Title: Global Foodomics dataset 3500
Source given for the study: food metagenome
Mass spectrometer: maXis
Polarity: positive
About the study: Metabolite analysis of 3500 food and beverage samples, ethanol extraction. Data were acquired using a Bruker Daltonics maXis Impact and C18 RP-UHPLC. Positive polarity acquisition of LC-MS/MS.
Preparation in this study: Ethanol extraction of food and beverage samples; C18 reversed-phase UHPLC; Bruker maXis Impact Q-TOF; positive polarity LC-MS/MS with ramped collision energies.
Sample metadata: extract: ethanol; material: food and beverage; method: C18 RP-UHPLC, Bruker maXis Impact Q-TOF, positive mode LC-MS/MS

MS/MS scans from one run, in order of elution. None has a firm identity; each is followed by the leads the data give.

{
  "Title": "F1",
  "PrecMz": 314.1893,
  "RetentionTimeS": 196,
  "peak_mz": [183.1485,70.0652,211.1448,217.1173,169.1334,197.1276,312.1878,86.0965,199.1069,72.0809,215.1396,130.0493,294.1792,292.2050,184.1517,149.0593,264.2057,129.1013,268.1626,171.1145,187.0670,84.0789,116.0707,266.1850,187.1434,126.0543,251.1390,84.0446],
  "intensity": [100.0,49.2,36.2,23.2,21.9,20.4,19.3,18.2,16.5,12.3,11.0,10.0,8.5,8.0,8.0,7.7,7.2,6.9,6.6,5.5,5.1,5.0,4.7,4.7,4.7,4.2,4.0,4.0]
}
Fragments with one fitting formula: 86.0965 C5H12N+, 72.0809 C4H10N+, 70.0652 C4H8N+. Possible markers: 86.0965 (leucine or isoleucine immonium), 70.0652 (proline immonium). Formula: undetermined. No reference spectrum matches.

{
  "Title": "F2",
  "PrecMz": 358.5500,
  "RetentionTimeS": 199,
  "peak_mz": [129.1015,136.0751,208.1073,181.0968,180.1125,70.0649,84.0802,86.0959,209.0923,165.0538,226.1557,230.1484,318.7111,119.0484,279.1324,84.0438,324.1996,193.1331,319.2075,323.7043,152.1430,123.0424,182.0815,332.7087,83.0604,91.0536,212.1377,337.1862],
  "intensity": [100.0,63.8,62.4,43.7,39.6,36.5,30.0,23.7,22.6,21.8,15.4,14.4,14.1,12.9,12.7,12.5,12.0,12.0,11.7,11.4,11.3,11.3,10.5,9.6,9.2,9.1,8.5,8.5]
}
Fragments with one fitting formula: 152.1430 C10H18N+, 136.0751 C8H10NO+, 91.0536 C7H7+, 86.0959 C5H12N+, 84.0802 C5H10N+, 84.0438 C4H6NO+, 83.0604 C4H7N2+, 70.0649 C4H8N+. Possible markers: 136.0751 (tyrosine immonium), 86.0959 (leucine or isoleucine immonium), 84.0802 (lysine or pipecolate immonium). Formula: undetermined. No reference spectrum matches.

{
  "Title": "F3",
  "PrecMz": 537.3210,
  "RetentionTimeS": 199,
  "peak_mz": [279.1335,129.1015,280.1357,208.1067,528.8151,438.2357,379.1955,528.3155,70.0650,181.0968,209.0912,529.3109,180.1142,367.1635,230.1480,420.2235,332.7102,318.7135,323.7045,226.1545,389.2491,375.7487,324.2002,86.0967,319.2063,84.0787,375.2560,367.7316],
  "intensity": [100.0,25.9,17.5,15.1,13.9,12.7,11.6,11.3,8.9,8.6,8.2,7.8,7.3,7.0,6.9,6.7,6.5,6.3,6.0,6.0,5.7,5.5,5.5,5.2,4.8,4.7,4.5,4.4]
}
Fragments with one fitting formula: 70.0650 C4H8N+. Formula: undetermined. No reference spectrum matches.

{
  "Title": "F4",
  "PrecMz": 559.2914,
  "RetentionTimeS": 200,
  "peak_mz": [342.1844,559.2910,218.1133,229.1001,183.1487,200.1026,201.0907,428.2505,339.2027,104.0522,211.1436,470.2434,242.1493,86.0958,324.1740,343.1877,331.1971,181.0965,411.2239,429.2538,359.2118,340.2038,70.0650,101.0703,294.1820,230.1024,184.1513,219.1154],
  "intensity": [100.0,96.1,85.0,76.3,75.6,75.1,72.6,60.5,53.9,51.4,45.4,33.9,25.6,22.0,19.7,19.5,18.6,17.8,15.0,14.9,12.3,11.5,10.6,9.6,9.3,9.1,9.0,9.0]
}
Fragments with one fitting formula: 101.0703 C4H9N2O+, 86.0958 C5H12N+, 70.0650 C4H8N+. Possible markers: 86.0958 (leucine or isoleucine immonium). Formula candidates: C27H44N4NaO5S+, score 0.10. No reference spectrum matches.

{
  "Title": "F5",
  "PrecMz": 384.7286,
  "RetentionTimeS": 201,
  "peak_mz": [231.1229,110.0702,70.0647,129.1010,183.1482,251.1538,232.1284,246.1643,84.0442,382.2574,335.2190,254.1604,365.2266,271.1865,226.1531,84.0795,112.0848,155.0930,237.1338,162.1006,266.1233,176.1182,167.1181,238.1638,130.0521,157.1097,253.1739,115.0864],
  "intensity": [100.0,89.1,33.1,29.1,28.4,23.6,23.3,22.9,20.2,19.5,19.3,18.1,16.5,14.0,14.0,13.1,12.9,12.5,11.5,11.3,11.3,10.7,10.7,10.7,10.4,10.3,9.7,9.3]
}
Fragments with one fitting formula: 115.0864 C5H11N2O+, 110.0702 C5H8N3+, 84.0442 C4H6NO+, 70.0647 C4H8N+. Possible markers: 110.0702 (histidine immonium), 84.0442 (glutamate or glutamine fragment), 70.0647 (proline immonium). Formula: undetermined. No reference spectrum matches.

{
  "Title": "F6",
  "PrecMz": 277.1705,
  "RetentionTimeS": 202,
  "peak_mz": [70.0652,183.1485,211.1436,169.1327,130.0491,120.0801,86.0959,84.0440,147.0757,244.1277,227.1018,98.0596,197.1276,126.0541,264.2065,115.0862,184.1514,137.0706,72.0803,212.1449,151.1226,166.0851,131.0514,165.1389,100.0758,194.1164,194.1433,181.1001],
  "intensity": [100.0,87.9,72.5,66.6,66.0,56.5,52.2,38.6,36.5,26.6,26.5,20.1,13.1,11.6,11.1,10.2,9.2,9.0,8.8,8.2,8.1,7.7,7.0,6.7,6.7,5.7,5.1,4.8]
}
Fragments with one fitting formula: 120.0801 C8H10N+, 115.0862 C5H11N2O+, 100.0758 C5H10NO+, 98.0596 C5H8NO+, 86.0959 C5H12N+, 84.0440 C4H6NO+, 72.0803 C4H10N+, 70.0652 C4H8N+. Possible markers: 120.0801 (phenylalanine immonium), 86.0959 (leucine or isoleucine immonium), 84.0440 (glutamate or glutamine fragment). Formula: undetermined. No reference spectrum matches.

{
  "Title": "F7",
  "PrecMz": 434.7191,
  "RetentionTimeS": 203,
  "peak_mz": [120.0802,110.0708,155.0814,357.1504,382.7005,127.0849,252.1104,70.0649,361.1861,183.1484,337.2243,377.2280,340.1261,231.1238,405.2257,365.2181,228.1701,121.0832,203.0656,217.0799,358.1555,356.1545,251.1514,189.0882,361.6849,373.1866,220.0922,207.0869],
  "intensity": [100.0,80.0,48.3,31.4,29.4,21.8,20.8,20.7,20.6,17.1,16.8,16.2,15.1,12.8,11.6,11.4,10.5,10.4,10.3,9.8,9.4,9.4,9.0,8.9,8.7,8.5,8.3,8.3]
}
Fragments with one fitting formula: 120.0802 C8H10N+, 110.0708 C5H8N3+, 70.0649 C4H8N+. Possible markers: 120.0802 (phenylalanine immonium), 110.0708 (histidine immonium), 70.0649 (proline immonium). Formula: undetermined. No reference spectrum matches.

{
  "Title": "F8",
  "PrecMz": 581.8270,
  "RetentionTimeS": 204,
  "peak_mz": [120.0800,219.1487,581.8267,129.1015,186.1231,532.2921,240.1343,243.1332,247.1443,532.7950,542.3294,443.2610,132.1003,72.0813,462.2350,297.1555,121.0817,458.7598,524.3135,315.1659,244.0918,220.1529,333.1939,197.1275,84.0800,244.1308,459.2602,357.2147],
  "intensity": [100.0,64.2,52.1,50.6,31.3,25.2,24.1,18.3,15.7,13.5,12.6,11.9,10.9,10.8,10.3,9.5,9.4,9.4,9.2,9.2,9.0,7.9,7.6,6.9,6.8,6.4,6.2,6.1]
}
Fragments with one fitting formula: 120.0800 C8H10N+, 84.0800 C5H10N+. Possible markers: 120.0800 (phenylalanine immonium). Formula: undetermined. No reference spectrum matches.

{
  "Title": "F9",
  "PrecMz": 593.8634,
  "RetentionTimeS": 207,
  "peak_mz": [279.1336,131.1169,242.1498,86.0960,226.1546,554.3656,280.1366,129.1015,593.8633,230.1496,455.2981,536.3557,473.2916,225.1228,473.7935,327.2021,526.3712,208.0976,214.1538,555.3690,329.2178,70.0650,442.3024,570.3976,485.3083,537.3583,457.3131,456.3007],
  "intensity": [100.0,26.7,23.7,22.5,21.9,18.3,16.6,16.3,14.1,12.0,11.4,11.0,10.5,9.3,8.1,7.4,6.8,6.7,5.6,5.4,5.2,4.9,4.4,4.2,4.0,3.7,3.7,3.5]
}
Fragments with one fitting formula: 131.1169 C6H15N2O+, 86.0960 C5H12N+. Possible markers: 86.0960 (leucine or isoleucine immonium). Formula: undetermined. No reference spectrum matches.

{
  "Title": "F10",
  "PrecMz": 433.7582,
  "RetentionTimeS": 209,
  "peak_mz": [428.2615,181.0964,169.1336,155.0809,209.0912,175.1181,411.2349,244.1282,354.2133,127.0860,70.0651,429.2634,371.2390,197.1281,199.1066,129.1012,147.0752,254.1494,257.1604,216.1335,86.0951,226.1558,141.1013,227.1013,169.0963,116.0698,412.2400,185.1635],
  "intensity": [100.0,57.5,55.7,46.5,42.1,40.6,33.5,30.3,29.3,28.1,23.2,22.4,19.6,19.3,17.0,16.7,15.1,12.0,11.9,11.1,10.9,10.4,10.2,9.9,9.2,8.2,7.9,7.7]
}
Fragments with one fitting formula: 169.0963 C8H13N2O2+, 155.0809 C7H11N2O2+, 147.0752 C5H11N2O3+, 141.1013 C7H13N2O+, 127.0860 C6H11N2O+, 116.0698 C5H10NO2+, 70.0651 C4H8N+. Possible markers: 70.0651 (proline immonium). Formula: undetermined. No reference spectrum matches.

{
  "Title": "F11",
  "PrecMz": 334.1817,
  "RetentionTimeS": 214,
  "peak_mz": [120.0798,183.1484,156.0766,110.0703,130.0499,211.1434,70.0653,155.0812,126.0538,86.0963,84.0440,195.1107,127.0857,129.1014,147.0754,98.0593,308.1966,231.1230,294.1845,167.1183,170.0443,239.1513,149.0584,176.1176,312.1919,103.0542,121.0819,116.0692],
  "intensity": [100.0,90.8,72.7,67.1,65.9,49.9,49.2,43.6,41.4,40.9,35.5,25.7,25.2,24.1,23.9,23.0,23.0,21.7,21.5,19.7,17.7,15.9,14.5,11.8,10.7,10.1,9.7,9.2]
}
Fragments with one fitting formula: 127.0857 C6H11N2O+, 120.0798 C8H10N+, 110.0703 C5H8N3+, 103.0542 C8H7+, 98.0593 C5H8NO+, 86.0963 C5H12N+, 84.0440 C4H6NO+, 70.0653 C4H8N+. Possible markers: 120.0798 (phenylalanine immonium), 110.0703 (histidine immonium), 86.0963 (leucine or isoleucine immonium). Formula: undetermined. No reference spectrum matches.

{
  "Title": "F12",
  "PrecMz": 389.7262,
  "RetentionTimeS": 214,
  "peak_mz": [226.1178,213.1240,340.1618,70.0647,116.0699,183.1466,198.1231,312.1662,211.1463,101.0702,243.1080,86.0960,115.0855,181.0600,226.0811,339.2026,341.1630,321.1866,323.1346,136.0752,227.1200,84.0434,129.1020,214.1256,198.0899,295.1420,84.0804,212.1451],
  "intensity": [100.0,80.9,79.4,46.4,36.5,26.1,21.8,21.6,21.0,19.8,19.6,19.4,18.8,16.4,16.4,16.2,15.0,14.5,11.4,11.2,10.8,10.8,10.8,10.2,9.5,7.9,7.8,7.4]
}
Fragments with one fitting formula: 136.0752 C8H10NO+, 116.0699 C5H10NO2+, 115.0855 C5H11N2O+, 101.0702 C4H9N2O+, 86.0960 C5H12N+, 84.0804 C5H10N+, 84.0434 C4H6NO+, 70.0647 C4H8N+. Possible markers: 86.0960 (leucine or isoleucine immonium), 70.0647 (proline immonium). Formula: undetermined. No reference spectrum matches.

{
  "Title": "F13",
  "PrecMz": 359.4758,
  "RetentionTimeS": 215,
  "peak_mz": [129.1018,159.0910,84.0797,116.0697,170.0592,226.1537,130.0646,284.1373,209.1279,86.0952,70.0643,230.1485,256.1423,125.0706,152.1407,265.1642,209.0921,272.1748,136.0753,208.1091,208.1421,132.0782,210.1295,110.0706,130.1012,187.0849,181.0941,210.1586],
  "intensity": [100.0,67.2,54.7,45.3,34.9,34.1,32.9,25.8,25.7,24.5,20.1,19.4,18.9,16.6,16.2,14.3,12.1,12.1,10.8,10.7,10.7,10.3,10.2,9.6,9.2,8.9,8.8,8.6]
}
Fragments with one fitting formula: 159.0910 C10H11N2+, 136.0753 C8H10NO+, 130.0646 C9H8N+, 125.0706 C6H9N2O+, 116.0697 C5H10NO2+, 110.0706 C5H8N3+, 84.0797 C5H10N+, 70.0643 C4H8N+. Possible markers: 159.0910 (tryptophan immonium), 130.0646 (indole methylene), 84.0797 (lysine or pipecolate immonium). Formula: undetermined. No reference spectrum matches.

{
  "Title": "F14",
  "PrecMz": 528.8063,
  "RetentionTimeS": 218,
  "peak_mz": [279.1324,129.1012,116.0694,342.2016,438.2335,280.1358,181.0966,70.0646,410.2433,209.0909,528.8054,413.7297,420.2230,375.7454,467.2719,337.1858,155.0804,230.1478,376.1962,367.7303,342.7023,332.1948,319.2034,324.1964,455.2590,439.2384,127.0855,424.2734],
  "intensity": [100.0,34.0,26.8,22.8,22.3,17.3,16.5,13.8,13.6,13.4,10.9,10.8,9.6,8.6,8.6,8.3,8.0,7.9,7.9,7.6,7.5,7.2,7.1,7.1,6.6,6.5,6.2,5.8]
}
Fragments with one fitting formula: 155.0804 C7H11N2O2+, 116.0694 C5H10NO2+, 70.0646 C4H8N+. Formula: undetermined. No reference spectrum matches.

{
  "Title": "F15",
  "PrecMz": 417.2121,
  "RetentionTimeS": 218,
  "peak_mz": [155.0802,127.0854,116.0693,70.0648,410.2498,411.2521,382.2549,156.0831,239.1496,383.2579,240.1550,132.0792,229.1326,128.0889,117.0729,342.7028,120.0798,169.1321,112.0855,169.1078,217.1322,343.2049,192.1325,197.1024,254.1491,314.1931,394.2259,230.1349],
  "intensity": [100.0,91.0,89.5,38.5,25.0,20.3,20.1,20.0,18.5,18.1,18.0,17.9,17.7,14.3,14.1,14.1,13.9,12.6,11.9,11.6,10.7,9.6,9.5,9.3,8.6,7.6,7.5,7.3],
  "label": ["C7H11N2O2+","C6H11N2O+","C5H10NO2+","C4H8N+","","","","","C11H19N4O2+","","","C9H10N+","C14H17N2O+","","","","C8H10N+","C9H17N2O+","C5H10N3+","C7H13N4O+","C13H17N2O+","","C7H18N3O3+","C8H13N4O2+","C12H20N3O3+","","",""]
}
Ion C21H29N4O5+, likely [M+H]+ of C21H28N4O5; structure open.
Candidates for C21H28N4O5 [M+H]+, with the chance of each: NC(Cc1ccccc1)C(=O)N1CCCC1C(=O)NCC(=O)N1CCCC1C(=O)O 16%; NCC(=O)N1CCCC1C(=O)NC(Cc1ccccc1)C(=O)N1CCCC1C(=O)O (in silico) 5%; other 79%

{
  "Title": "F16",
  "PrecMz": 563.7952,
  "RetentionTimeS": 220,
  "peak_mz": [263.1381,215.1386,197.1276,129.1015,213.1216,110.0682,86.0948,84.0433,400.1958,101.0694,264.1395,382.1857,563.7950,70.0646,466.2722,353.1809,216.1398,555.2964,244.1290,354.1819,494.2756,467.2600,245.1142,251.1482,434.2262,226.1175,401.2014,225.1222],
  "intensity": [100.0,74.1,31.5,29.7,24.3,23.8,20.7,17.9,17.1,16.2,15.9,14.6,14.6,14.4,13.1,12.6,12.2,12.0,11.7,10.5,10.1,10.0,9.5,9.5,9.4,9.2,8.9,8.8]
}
Fragments with one fitting formula: 84.0433 C4H6NO+, 70.0646 C4H8N+. Possible markers: 84.0433 (glutamate or glutamine fragment). Formula: undetermined. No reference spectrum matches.

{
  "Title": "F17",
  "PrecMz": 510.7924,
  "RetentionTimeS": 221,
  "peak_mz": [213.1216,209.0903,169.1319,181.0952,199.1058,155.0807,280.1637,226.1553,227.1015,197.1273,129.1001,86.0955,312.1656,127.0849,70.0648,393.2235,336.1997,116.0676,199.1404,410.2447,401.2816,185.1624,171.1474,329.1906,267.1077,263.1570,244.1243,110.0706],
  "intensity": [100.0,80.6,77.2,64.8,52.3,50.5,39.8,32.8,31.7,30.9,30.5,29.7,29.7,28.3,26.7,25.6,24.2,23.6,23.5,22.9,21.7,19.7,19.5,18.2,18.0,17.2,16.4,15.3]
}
Fragments with one fitting formula: 155.0807 C7H11N2O2+, 110.0706 C5H8N3+, 86.0955 C5H12N+, 70.0648 C4H8N+. Possible markers: 110.0706 (histidine immonium), 86.0955 (leucine or isoleucine immonium), 70.0648 (proline immonium). Formula: undetermined. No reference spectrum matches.

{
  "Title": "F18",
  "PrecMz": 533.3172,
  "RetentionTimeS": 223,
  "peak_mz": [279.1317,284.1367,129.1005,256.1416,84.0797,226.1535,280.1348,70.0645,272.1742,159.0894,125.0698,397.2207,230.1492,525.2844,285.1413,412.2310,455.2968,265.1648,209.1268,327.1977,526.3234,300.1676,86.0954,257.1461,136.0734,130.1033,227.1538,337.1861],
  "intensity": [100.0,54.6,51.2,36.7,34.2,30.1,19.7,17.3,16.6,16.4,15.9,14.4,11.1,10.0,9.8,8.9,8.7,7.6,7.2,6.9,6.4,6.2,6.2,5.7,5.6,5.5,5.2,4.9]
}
Fragments with one fitting formula: 86.0954 C5H12N+, 84.0797 C5H10N+, 70.0645 C4H8N+. Possible markers: 84.0797 (lysine or pipecolate immonium), 70.0645 (proline immonium). Formula: undetermined. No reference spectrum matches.

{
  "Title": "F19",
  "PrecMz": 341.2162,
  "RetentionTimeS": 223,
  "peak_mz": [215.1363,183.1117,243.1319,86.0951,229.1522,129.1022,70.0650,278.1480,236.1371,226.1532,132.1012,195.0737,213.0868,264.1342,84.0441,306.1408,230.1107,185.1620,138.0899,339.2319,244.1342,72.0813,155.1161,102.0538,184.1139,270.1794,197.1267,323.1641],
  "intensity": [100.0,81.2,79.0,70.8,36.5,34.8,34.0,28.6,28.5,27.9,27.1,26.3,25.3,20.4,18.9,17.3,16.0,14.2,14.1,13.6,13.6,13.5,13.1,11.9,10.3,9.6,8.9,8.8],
  "label": ["","C9H15N2O2+","C11H19N2O4+ (C5H10N2 lost)","C5H12N+","","","C4H8N+","C14H20N3O3+ (C2H9NO lost)","C12H18N3O2+","C11H20N3O2+","C6H14NO2+","","","","C4H6NO+","","","","C8H12NO+","","","C4H10N+","C8H15N2O+","C4H8NO2+","","C13H24N3O3+ (C3H5NO lost)","C10H17N2O2+",""]
}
Ion C16H29N4O4+, likely [M+H]+ of C16H28N4O4; structure open. A better scan would help confirm this.
